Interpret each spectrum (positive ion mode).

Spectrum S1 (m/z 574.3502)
104.1068 <63> C5H14NO+,
119.0893 <16>,
126.0896 <13>,
149.0272 <27>,
161.0207 <35>,
184.0779 <20>,
279.1669 <37>,
281.1402 <19> C15H21O5+,
313.2599 <20>,
385.2794 <22>,
391.2821 <15>,
415.2079 <57>,
515.2749 <414> C24H45NaO8P+ (loss of C3H9N),
544.2941 <35>,
566.3156 <80>,
574.3470 <999> precursor
Call: Ion formula probably C27H54NNaO8P+. This scan alone may not settle the call. Estimated probability 0.69. It comes off at 75 s.

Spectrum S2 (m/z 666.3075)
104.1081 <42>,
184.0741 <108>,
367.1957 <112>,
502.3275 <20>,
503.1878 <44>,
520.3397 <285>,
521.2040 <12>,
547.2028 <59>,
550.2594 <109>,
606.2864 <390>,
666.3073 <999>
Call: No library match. No confident formula. Mass differences fit C2H4O2 to 606.2864. Small ions: 104.1081 C5H14NO+. It comes off at 75 s.

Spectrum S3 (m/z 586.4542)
89.0600 <35> C4H9O2+,
104.1080 <9>,
119.0875 <9>,
133.0853 <57> C6H13O3+,
177.1121 <35> C8H17O4+,
221.1401 <15>,
415.2549 <228> C18H39O10+,
504.3093 <9>,
526.3449 <44>,
569.4243 <101> C29H61O10+ (loss of NH3),
586.4529 <999> precursor
Call: Tentatively CCCCCCCCCCCOCCOCCOCCOCCOCCOCCOCCOCCOCCO or a related isomer (C29H60O10, [M+NH4]+). Likely class: Organooxygen compounds. Estimated probability 0.50. It comes off at 77 s.
Ranked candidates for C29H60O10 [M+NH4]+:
- CCCCCCCCCCCOCCOCCOCCOCCOCCOCCOCCOCCOCCO: 0.24
- CCCCCCCCCC(C)OCCOCCOCCOCCOCCOCCOCCOCCOCCO (in silico): 0.05
- not listed: 0.71

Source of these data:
Species: Rattus norvegicus
Method: reversed phase LC-QTOF
Time: 52 weeks of diet
Feeding state: Fed
Material: plasma
Genotype: high capacity runner
Treatment: ad libitum feeding
Dataset: Metabolomics Workbench ST000758 - GNPS - Effects of caloric restriction in HCR/LCR rats
Keywords: Metabolomics Workbench, ST000758, MS analysis
